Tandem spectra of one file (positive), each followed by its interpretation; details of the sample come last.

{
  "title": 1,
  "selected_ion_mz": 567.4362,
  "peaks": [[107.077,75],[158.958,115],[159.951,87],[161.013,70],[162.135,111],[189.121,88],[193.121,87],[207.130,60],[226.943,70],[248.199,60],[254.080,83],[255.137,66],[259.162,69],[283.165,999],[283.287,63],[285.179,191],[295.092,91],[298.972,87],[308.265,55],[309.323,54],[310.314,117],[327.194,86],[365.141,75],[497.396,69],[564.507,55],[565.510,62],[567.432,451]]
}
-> Best ion formula, uncertain: C37H59O4+. A better scan would help confirm this. Much of the strong signal is not assigned to this ion. Eluted at 701 s.

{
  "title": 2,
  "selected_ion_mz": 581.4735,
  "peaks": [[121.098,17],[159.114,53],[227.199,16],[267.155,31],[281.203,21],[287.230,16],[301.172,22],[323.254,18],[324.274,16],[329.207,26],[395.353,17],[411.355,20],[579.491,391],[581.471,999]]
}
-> Best ion formula, uncertain: C33H66NaO6+. This ion alone may not settle the call. Eluted at 702 s.

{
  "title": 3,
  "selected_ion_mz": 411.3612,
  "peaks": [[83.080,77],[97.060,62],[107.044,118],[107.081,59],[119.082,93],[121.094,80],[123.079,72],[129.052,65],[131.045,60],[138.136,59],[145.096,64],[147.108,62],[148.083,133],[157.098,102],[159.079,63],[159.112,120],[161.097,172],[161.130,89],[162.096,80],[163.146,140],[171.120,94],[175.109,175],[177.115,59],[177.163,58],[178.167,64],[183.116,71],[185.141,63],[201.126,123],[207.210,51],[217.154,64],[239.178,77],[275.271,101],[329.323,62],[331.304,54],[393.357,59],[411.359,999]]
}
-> Assigned ions: 239.178 C18H23+, 207.210 C15H27+, 201.126 C14H17O+, 183.116 C14H15+, 177.163 C13H21+. Best ion formula, uncertain: C29H47O+. Eluted at 702 s.

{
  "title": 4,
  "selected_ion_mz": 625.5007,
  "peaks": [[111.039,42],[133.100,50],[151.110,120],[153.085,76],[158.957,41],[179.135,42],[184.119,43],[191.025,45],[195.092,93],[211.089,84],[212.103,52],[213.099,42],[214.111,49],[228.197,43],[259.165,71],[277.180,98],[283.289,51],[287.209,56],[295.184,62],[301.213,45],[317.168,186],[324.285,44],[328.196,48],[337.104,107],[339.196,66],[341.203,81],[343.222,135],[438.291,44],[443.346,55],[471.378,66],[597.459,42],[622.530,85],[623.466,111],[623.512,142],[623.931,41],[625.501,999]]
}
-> Best ion formula, uncertain: C35H70NaO7+. This ion alone may not settle the call. Eluted at 702 s.

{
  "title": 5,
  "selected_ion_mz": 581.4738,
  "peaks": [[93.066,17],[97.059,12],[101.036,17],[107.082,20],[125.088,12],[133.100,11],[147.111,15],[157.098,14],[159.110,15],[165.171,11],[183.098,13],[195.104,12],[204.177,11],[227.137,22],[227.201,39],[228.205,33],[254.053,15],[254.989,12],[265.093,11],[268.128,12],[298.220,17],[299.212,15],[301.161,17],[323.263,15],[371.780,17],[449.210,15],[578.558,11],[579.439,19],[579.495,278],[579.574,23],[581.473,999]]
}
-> Best ion formula, uncertain: C33H66NaO6+. This ion alone may not settle the call. Eluted at 703 s.

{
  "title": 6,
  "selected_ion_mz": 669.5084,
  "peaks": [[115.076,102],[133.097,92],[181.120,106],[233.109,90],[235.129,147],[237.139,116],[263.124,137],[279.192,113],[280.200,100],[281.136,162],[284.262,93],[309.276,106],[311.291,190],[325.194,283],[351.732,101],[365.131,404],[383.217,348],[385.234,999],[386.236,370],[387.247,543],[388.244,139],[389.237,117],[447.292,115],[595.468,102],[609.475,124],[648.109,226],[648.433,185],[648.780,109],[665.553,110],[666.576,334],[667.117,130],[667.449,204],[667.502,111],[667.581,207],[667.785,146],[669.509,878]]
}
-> Best ion formula, uncertain: C42H69O6+. A better scan would help confirm this. Much of the strong signal is not assigned to this ion. Eluted at 708 s.

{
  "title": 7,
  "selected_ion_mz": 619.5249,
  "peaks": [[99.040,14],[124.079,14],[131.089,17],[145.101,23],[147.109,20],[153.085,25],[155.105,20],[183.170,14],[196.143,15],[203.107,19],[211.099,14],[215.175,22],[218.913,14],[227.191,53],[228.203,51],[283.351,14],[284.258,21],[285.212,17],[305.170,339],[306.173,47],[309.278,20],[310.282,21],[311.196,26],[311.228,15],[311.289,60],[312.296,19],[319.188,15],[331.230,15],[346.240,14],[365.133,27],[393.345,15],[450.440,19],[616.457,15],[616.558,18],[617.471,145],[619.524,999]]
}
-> Best ion formula, uncertain: C39H71O5+. A better scan would help confirm this. Eluted at 708 s.

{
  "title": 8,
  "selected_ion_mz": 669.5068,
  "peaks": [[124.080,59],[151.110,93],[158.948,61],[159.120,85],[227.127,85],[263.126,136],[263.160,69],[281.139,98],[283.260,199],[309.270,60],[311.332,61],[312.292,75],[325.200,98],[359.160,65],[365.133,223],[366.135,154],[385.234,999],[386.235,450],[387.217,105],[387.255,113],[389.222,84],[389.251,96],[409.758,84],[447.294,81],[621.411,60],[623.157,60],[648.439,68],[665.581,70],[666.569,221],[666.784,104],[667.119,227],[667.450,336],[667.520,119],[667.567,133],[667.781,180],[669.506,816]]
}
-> Fragment formulas: 387.217 C23H31O5+, 385.234 C24H33O4+, 263.126 C15H19O4+. Best ion formula, uncertain: C42H69O6+. Eluted at 709 s.

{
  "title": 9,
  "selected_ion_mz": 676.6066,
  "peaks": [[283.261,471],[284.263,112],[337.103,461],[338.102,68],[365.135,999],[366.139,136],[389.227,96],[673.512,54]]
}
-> Best ion formula, uncertain: C39H82NO7+. Eluted at 711 s.

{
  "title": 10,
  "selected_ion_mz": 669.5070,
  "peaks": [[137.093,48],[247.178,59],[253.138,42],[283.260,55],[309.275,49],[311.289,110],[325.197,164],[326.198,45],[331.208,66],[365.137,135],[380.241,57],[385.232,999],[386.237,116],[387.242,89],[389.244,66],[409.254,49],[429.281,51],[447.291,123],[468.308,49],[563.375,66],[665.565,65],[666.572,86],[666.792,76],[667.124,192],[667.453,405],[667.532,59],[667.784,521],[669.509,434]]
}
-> Best ion formula, uncertain: C42H69O6+. A better scan would help confirm this. Much of the strong signal is not assigned to this ion. Eluted at 714 s.

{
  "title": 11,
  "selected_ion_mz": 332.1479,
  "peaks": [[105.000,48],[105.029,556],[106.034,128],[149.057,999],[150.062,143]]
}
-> Ion formula C18H22NO5+; adduct and structure open. A better scan would help confirm this. Much of the strong signal is not assigned to this ion. Eluted at 719 s.

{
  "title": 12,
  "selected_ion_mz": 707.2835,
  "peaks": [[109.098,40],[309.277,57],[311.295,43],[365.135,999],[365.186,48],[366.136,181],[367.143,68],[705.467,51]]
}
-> Best ion formula, uncertain: C40H44NaO10+. A better scan would help confirm this. Estimated probability 0.67. Eluted at 721 s.

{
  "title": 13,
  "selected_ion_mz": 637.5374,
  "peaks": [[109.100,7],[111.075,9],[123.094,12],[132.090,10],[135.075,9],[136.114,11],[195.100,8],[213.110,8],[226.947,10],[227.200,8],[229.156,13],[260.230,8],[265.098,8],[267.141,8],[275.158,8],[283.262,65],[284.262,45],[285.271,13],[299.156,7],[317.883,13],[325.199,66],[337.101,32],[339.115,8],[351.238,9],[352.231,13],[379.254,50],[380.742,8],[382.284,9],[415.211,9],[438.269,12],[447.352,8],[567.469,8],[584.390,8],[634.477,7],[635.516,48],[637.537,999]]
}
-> Best ion formula, uncertain: C39H73O6+. A better scan would help confirm this. Eluted at 724 s.

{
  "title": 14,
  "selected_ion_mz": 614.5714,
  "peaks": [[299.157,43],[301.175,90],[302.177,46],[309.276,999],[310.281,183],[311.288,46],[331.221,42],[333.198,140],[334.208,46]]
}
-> Best ion formula, uncertain: C37H76NO5+. A better scan would help confirm this. Eluted at 724 s.

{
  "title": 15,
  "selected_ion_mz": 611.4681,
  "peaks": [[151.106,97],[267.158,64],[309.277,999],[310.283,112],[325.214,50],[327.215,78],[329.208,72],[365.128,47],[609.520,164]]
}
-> Best ion formula, uncertain: C39H63O5+. A better scan would help confirm this. Estimated probability 0.70. Eluted at 742 s.

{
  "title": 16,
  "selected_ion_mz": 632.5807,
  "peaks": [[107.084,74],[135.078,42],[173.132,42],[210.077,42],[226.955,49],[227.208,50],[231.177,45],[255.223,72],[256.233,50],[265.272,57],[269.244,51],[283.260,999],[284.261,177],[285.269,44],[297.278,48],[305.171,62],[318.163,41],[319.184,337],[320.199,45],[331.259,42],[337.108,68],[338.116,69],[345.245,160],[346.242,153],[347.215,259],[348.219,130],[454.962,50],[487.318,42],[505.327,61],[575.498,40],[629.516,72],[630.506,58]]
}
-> Ion formula C37H78NO6+; adduct and structure open. A better scan would help confirm this. Much of the strong signal is not assigned to this ion. Eluted at 752 s.

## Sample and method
Organism: Homo sapiens
Instrument: maXis
Study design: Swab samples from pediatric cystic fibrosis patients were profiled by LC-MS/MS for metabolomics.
Clinical group: pediatric cystic fibrosis
Method: maXis LC-MS/MS
Data set: Pediatric CF samples
